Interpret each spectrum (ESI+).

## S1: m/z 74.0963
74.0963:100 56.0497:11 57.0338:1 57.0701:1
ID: Ion formula probably C4H12N+. RT 286 s.

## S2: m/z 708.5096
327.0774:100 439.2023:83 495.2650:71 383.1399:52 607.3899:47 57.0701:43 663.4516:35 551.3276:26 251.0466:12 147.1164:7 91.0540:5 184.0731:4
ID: Mass differences fit C2H7N to 663.4516. Low-mass fragments fit 147.1164 C11H15+, 57.0701 C4H9+. No confident formula. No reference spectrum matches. RT 286 s.

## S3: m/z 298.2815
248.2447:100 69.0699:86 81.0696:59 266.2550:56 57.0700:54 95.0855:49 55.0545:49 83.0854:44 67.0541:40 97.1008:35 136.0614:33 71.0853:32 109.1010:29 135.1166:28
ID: Ion formula C19H37O2+; adduct and structure open. The selected precursor is its M+1 isotope peak. (p = 0.96). RT 286 s.

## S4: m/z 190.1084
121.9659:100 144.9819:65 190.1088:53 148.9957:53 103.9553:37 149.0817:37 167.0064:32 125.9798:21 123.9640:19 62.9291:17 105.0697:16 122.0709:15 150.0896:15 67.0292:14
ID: Ion formula C9H12N5+; adduct and structure open. This ion alone may not settle the call. Some main peaks are unassigned, so the spectrum may be mixed. RT 286 s.

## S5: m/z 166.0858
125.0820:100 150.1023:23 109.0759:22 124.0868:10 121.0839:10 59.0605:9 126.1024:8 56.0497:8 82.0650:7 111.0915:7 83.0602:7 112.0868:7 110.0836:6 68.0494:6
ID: Ion formula C9H12NO2+; adduct and structure open. Some main peaks are unassigned, so the spectrum may be mixed. RT 290 s.

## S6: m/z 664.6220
264.2682:100[C18H34N+] 327.0769:50 262.2523:44[C18H32N+] 82.0650:39[C5H8N+] 552.3322:35 57.0700:34[C4H9+] 328.0803:32 496.2673:30 440.2072:26 608.3920:26 384.1433:25 184.0729:24[C9H12O4+•] 383.1392:20 56.0496:17[C3H6N+]
ID: Tentatively the lipid Cer 42:2;O3 (C42H81NO4, [M+H]+). (p = 0.51). RT 291 s.

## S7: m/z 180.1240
180.1246:100[C8H14N5+ (precursor)] 152.1066:50 139.0975:48[C6H11N4+ (loss of C2H3N)] 112.0868:45[C5H10N3+ (loss of C3H4N2)] 138.1019:45[C7H12N3+ (loss of CH2N2)] 97.0759:37[C5H9N2+ (loss of C3H5N3)] 120.0806:33 70.0651:29[C4H8N+ (loss of C4H6N4)] 137.0818:29[C6H9N4+ (loss of C2H5N)] 138.0856:27 163.0968:25[C8H11N4+ (loss of NH3)] 122.0710:24[C6H8N3+ (loss of C2H6N2)] 152.0701:23 95.0603:22[C5H7N2+ (loss of C3H7N3)]
ID: Ion formula C8H14N5+; adduct and structure open. (p = 0.98). RT 293 s.
Ranked candidates for C8H13N5 [M+H]+: Cc1nc(N)nc(NC2(C)CC2)n1 0.16; none of these 0.84

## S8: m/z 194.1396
135.0439:100 136.0867:89[C7H10N3+ (loss of C2H6N2)] 194.1403:81[C9H16N5+ (precursor)] 153.1134:50[C7H13N4+ (loss of C2H3N)] 112.0867:46[C5H10N3+ (loss of C4H6N2)] 111.0913:44[C6H11N2+ (loss of C3H5N3)] 177.1131:41 151.0974:37[C7H11N4+ (loss of C2H5N)] 110.0712:36[C5H8N3+ (loss of C4H8N2)] 81.0447:33[C4H5N2+ (loss of C5H11N3)] 58.0653:30[C3H8N+ (loss of C6H8N4)] 114.0659:30 166.1088:26[C7H12N5+ (loss of C2H4)] 70.0651:26[C4H8N+ (loss of C5H8N4)]
ID: Ion formula probably C9H16N5+. (p = 0.83). RT 295 s.

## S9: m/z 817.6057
184.0730:100[C5H15NO4P+] 86.0962:33[C5H12N+] 124.9996:22[C2H6O4P+] 60.0810:6[C3H10N+] 185.0772:5 98.9840:5[H4O4P+] 71.0728:4 817.6039:3[C44H86N2O9P+ (precursor)]
ID: Ion formula probably C44H86N2O9P+. This ion alone may not settle the call. (p = 0.51). RT 295 s.

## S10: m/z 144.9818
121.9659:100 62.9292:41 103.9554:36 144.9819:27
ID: Reads as inorganic or metal-containing ion. (p = 0.80). RT 297 s.

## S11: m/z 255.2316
130.1589:100 57.0701:59[C4H9+ (loss of C12H22O2)] 69.0698:51[C5H9+ (loss of C11H22O2)] 55.0545:47[C4H7+] 95.0854:44[C7H11+ (loss of C9H20O2)] 81.0697:40[C6H9+ (loss of C10H22O2)] 83.0853:36[C6H11+ (loss of C10H20O2)] 67.0542:32[C5H7+ (loss of C11H24O2)] 93.0697:26[C7H9+ (loss of C9H22O2)] 135.1166:26[C10H15+ (loss of C6H16O2)] 219.2104:25[C16H27+ (loss of 2 H2O)] 121.1009:24[C9H13+ (loss of C7H18O2)] 107.0854:24[C8H11+ (loss of C8H20O2)] 97.1009:21[C7H13+ (loss of C9H18O2)]
ID: Ion formula C16H31O2+; adduct and structure open. Likely class: Fatty Acyls. (p = 1.00). RT 298 s.

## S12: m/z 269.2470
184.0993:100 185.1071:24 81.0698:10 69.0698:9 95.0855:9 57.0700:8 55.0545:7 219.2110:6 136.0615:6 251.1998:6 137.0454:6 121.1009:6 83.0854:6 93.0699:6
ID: Ion formula C17H33O2+; adduct and structure open. Some main peaks are unassigned, so the spectrum may be mixed. RT 300 s.

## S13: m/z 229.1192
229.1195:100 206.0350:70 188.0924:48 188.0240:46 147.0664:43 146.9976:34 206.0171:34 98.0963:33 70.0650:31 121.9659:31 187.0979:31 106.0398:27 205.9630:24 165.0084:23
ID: Ion formula probably C11H13N6+. The call may need more than this one scan. RT 302 s.

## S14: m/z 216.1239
216.1241:100[C11H14N5+ (precursor)] 175.0966:28[C9H11N4+ (loss of C2H3N)] 134.0713:27[C7H8N3+ (loss of C4H6N2)] 70.0652:25[C4H8N+ (loss of C7H6N4)] 193.0239:25 148.0871:16[C8H10N3+ (loss of C3H4N2)] 176.1056:14[C9H12N4+•] 97.0761:13[C5H9N2+ (loss of C6H5N3)] 107.0603:13[C6H7N2+ (loss of C5H7N3)] 122.0713:12[C6H8N3+ (loss of C5H6N2)] 136.0868:11[C7H10N3+ (loss of C4H4N2)] 123.9818:11 199.0973:11[C11H11N4+ (loss of NH3)] 121.9663:11
ID: Ion formula probably C11H14N5+. (p = 0.77). RT 302 s.

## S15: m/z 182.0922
136.0757:100 136.0867:48[C7H10N3+ (loss of CH2O2)] 55.0544:42[C4H7+ (loss of C4H5N3O2)] 182.0946:42 165.0545:38 110.0712:35[C5H8N3+ (loss of C3H4O2)] 70.0653:34[C4H8N+ (loss of C4H4N2O2)] 111.0439:32[C6H7O2+ (loss of C2H5N3)] 112.0867:32[C5H10N3+ (loss of C3H2O2)] 123.0437:31[C7H7O2+ (loss of CH5N3)] 140.0817:31[C6H10N3O+ (loss of C2H2O)] 100.1118:30 119.0489:30 97.0758:28[C5H9N2+ (loss of C3H3NO2)]
ID: Ion formula probably C8H12N3O2+. (p = 0.69). RT 303 s.
Ranked candidates for C8H11N3O2 [M+H]+: CC(=O)C(=O)NCCc1cnc[nH]1 (in silico) 0.11; none of these 0.89

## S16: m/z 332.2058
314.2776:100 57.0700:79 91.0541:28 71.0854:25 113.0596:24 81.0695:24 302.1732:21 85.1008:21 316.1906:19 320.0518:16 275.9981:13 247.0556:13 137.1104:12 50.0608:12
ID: Ion formula probably C16H30NO6+. This scan alone may not settle the call. RT 303 s.

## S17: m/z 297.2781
69.0699:100[C5H9+] 247.2416:74[C18H31+ (loss of CH6O2)] 83.0854:74[C6H11+] 95.0854:70[C7H11+] 81.0698:67[C6H9+] 55.0545:61[C4H7+] 265.2523:60[C18H33O+ (loss of CH4O)] 57.0701:56[C4H9+] 121.1010:55[C9H13+ (loss of C10H24O2)] 93.0697:54[C7H9+] 97.1011:47[C7H13+] 135.1165:45[C10H15+ (loss of C9H22O2)] 67.0542:44[C5H7+] 107.0854:38[C8H11+ (loss of C11H26O2)]
ID: Tentatively the lipid FA 18:1 methyl ester (C19H36O2, [M+H]+). (p = 0.65). RT 304 s.

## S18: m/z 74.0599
74.0600:100[C3H8NO+ (precursor)] 56.0497:39[C3H6N+ (loss of H2O)] 57.0337:5[C3H5O+ (loss of NH3)] 57.0701:2 57.0450:1
ID: Tentatively Aminoacetone, CC(=O)CN (C3H7NO, [M+H]+). (p = 0.52). RT 304 s.
Ranked candidates for C3H7NO [M+H]+: Aminoacetone, CC(=O)CN 0.52; none of these 0.48

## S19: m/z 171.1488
171.1488:100[C9H19N2O+ (precursor)] 72.0443:91[C3H6NO+ (loss of C6H13N)] 89.0708:83[C3H9N2O+ (loss of C6H10)] 84.0443:37[C4H6NO+ (loss of C5H13N)] 130.0497:27 83.0854:24[C6H11+ (loss of C3H8N2O)] 55.0545:20[C4H7+ (loss of C5H12N2O)] 100.1119:14[C6H14N+ (loss of C3H5NO)] 113.1071:9[C6H13N2+ (loss of C3H6O)] 72.0807:5[C4H10N+ (loss of C5H9NO)] 154.1334:5 94.0603:4 93.0576:4 111.0916:3
ID: Ion C9H19N2O+, likely [M+H]+ of C9H18N2O; structure open. (p = 0.81). RT 306 s.

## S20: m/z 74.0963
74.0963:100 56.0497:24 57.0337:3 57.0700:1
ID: Ion formula probably C4H12N+. RT 307 s.

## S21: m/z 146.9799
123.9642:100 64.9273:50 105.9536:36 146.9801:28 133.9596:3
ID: Reads as inorganic or metal-containing ion. (p = 0.80). RT 308 s.

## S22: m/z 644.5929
644.5930:100[C40H79NNaO3+ (precursor)] 264.2685:30[C18H34N+] 262.2527:20[C18H32N+] 82.0650:12[C5H8N+] 104.1069:8[C5H14NO+] 278.2834:4[C19H36N+] 304.0428:2 89.0162:2 256.8439:2 87.9739:2
ID: Likely the lipid Cer 40:1;O2 (C40H79NO3, [M+Na]+). This ion alone may not settle the call. (p = 0.85). RT 308 s.

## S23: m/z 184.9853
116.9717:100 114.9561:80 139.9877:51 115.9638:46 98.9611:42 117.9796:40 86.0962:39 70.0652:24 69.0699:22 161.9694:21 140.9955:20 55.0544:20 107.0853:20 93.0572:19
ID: Reads as inorganic or metal-containing ion. (p = 0.80). RT 308 s.

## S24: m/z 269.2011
184.0992:100[C12H12N2+•] 185.1072:26[C12H13N2+ (loss of C6H12)] 269.2003:23[C18H25N2+ (precursor)] 69.0699:10[C5H9+] 81.0697:9[C6H9+ (loss of C12H16N2)] 57.0701:8[C4H9+ from *CC(C)C] 251.1999:8 95.0854:8[C7H11+ (loss of C11H14N2)] 93.0571:7 55.0545:7[C4H7+] 93.0698:7[C7H9+ (loss of C11H16N2)] 137.0460:7 219.2105:7 67.0543:6[C5H7+]
ID: Likely 6PPD, CC(C)CC(C)Nc1ccc(Nc2ccccc2)cc1 (C18H24N2, [M+H]+). Likely class: Organonitrogen compounds. (p = 0.81). RT 309 s.
Ranked candidates for C18H24N2 [M+H]+: 6PPD, CC(C)CC(C)Nc1ccc(Nc2ccccc2)cc1 0.81; none of these 0.19

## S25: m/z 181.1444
181.1448:100[C9H17N4+ (precursor)] 123.0914:71[C7H11N2+ (loss of C2H6N2)] 99.0552:70 138.1022:60[C7H12N3+ (loss of C2H5N)] 139.0977:60[C6H11N4+ (loss of C3H6)] 97.0758:59[C5H9N2+ (loss of C4H8N2)] 70.0651:59[C4H8N+ (loss of C5H9N3)] 164.1180:56[C9H14N3+ (loss of NH3)] 122.0711:52[C6H8N3+ (loss of C3H9N)] 98.0710:43[C4H8N3+ (loss of C5H9N)] 56.0497:40[C3H6N+ (loss of C6H11N3)] 116.9718:37 112.0868:36[C5H10N3+ (loss of C4H7N)] 139.9877:35
ID: Ion formula probably C9H17N4+. (p = 0.68). RT 309 s.

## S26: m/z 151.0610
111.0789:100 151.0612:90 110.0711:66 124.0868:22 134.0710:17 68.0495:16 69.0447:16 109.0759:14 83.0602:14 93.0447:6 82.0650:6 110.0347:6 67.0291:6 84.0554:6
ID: Ion formula probably C6H7N4O+. RT 310 s.

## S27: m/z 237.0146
237.0150:100[C10H9N2OS2+ (precursor)] 177.0114:71[C8H5N2OS+ (loss of C2H4S)] 61.0108:57[C2H5S+ (loss of C8H4N2OS)] 152.0162:48[C7H6NOS+ (loss of C3H3NS)] 86.0057:21[C3H4NS+ (loss of C7H5NOS)] 191.0271:8[C9H7N2OS+ (loss of CH2S)] 55.0545:4 69.0698:4 93.0698:4 81.0697:3 164.0162:3[C8H6NOS+ (loss of C2H3NS)] 193.9729:3 95.0853:3 67.0541:3
ID: Tentatively 2-(4,5-dihydro-1,3-thiazol-2-yl)-1,3-benzothiazol-6-ol, Oc1ccc2nc(C3=NCCS3)sc2c1 (C10H8N2OS2, [M+H]+). (p = 0.52). RT 312 s.
Ranked candidates for C10H8N2OS2 [M+H]+: 2-(4,5-dihydro-1,3-thiazol-2-yl)-1,3-benzothiazol-6-ol, Oc1ccc2nc(C3=NCCS3)sc2c1 0.52; 2-(4,5-dihydro-1,3-thiazol-2-yl)-1,2-benzothiazol-3-one, O=c1c2ccccc2sn1C1=NCCS1 0.04; 2-(4,5-dihydro-1,3-thiazol-2-yl)-1,3-benzothiazol-4-ol, Oc1cccc2sc(C3=NCCS3)nc12 0.04; none of these 0.40

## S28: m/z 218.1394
218.1398:100[C11H16N5+ (precursor)] 200.1281:52 177.1127:31 136.0866:29[C7H10N3+ (loss of C4H6N2)] 180.0760:28 56.0496:19[C3H6N+ (loss of C8H10N4)] 122.0710:18[C6H8N3+ (loss of C5H8N2)] 109.0758:18[C6H9N2+ (loss of C5H7N3)] 70.0651:17[C4H8N+ (loss of C7H8N4)] 97.0759:16[C5H9N2+ (loss of C6H7N3)] 175.0979:16[C9H11N4+ (loss of C2H5N)] 134.0710:15[C7H8N3+ (loss of C4H8N2)] 95.0601:15[C5H7N2+ (loss of C6H9N3)] 163.0979:14[C8H11N4+ (loss of C3H5N)]
ID: Ion formula probably C11H16N5+. This scan alone may not settle the call. (p = 0.69). RT 314 s.

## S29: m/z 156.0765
110.0711:100[C5H8N3+ (loss of CH2O2)] 69.0447:56[C3H5N2+ (loss of C3H5NO2)] 98.0963:35 114.0660:35[C4H8N3O+ (loss of C2H2O)] 156.0780:22[C6H10N3O2+ (precursor)] 72.0807:20[C4H10N+ (loss of C2N2O2)] 70.0652:19[C4H8N+ (loss of C2H2N2O2)] 98.0473:18 139.0738:16[C6H9N3O+•] 97.0759:16[C5H9N2+ (loss of CHNO2)] 86.0963:15 111.0914:14 56.0497:13[C3H6N+ (loss of C3H4N2O2)] 113.1071:13
ID: Ion C6H10N3O2+, likely [M+H]+ of C6H9N3O2; structure open. (p = 0.84). RT 315 s.
Ranked candidates for C6H9N3O2 [M+H]+: histidine, NC(Cc1c[nH]cn1)C(=O)O 0.13; 3-(1-Pyrazolyl)-alanine, NC(Cn1cccn1)C(=O)O 0.07; 2-(pyrazol-1-ylamino)propanoic acid, CC(Nn1cccn1)C(=O)O 0.07; none of these 0.73

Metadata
Organism or sample type: Mus musculus
Mass spectrometer: Q Exactive
Material: stomach tissue
Method: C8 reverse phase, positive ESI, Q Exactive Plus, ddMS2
Health: uninfected
Time: 12 days
Stomach position: left
Dataset: Mice GIMap Stomach Positive
